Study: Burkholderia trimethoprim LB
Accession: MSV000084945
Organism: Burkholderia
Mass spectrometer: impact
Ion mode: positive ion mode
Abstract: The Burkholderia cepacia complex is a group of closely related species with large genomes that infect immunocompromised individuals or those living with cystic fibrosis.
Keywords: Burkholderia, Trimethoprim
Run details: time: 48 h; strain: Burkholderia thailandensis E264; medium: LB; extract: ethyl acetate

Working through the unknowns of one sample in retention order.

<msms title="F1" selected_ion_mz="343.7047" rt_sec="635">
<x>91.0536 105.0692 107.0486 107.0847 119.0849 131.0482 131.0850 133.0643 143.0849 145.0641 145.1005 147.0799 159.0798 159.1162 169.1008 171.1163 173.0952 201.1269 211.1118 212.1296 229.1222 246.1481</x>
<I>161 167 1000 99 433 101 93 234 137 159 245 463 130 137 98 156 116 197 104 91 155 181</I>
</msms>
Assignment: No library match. No formula scored well. Fragments with one fitting formula: 143.0849 C11H11+, 131.0850 C10H11+, 119.0849 C9H11+, 107.0847 C8H11+, 105.0692 C8H9+, 91.0536 C7H7+. Possible markers: 91.0536 (benzyl or tropylium).

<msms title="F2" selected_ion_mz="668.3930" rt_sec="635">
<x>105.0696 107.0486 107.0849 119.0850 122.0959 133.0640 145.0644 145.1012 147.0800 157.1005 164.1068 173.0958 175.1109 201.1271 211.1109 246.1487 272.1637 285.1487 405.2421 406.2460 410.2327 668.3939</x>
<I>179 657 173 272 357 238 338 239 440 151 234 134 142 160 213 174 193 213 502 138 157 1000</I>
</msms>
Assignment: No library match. Ranked ion formulas (unconfirmed): C42H54NO6+ (score 0.22, explains 100%). Fragments with one fitting formula: 164.1068 C10H14NO+, 157.1005 C12H13+, 145.1012 C11H13+, 122.0959 C8H12N+, 119.0850 C9H11+, 107.0849 C8H11+, 105.0696 C8H9+.

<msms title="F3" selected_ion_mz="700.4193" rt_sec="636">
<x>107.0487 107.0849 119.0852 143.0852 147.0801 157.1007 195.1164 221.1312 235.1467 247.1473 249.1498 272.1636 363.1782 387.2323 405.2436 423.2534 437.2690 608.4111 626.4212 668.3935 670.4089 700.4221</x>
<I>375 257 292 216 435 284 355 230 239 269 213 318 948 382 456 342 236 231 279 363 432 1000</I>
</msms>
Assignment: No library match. Ranked ion formulas (unconfirmed): C43H58NO7+ (score 0.44, explains 96%). Precursor loses CH2O to 670.4089, CH4O to 668.3935, C2H2O3 to 626.4212. Fragments with one fitting formula: 157.1007 C12H13+, 143.0852 C11H11+, 119.0852 C9H11+, 107.0849 C8H11+.

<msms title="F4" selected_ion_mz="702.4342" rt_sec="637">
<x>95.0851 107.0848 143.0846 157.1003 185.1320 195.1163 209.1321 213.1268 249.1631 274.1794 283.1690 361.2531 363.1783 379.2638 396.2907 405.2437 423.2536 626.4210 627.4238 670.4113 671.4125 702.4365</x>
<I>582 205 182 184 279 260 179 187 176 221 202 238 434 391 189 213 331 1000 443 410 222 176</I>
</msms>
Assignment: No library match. Ranked ion formulas (unconfirmed): C43H60NO7+ (score 0.10, explains 100%). Precursor loses CH4O to 670.4113. Fragments with one fitting formula: 157.1003 C12H13+, 143.0846 C11H11+, 107.0848 C8H11+, 95.0851 C7H11+.

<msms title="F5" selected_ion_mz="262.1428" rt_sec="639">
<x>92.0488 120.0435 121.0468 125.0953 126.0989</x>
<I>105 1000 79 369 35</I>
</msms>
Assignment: Ion C15H20NO3+, likely [M+H]+ of C15H19NO3; structure open. Likely class: Benzene and substituted derivatives. Estimated probability 0.86.
Fragment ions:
92.0488 = C6H6N+
120.0435 = C7H6NO+
125.0953 = C8H13O+

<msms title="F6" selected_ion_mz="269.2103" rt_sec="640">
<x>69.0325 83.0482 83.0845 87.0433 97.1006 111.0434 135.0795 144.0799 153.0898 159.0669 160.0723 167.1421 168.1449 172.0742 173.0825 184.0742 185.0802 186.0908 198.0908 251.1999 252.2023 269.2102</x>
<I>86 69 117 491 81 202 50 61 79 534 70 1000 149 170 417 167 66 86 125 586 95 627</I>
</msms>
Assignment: Ion formula probably C16H29O3+. This spectrum alone may not be enough to confirm it. Estimated probability 0.67.
Fragment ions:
69.0325 = C4H5O+
83.0482 = C5H7O+
83.0845 = C6H11+
87.0433 = C4H7O2+
97.1006 = C7H13+
111.0434 = C6H7O2+
135.0795 = C9H11O+
153.0898 = C9H13O2+
167.1421 = C11H19O+
251.1999 = C16H27O2+
269.2102 = precursor

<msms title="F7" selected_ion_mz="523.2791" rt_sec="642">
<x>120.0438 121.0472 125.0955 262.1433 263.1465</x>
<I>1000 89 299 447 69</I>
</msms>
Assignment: Ion formula probably C30H39N2O6+. Likely class: Benzene and substituted derivatives. Estimated probability 0.80.
Fragment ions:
120.0438 = C7H6NO+
125.0955 = C8H13O+
262.1433 = C15H20NO3+

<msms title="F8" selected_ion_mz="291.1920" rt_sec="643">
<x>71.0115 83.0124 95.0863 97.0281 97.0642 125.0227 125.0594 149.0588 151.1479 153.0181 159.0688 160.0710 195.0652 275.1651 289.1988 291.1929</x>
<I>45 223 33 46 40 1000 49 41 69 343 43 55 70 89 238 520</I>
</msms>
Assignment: Ion formula probably C16H28NaO3+. This ion alone may not settle the call.
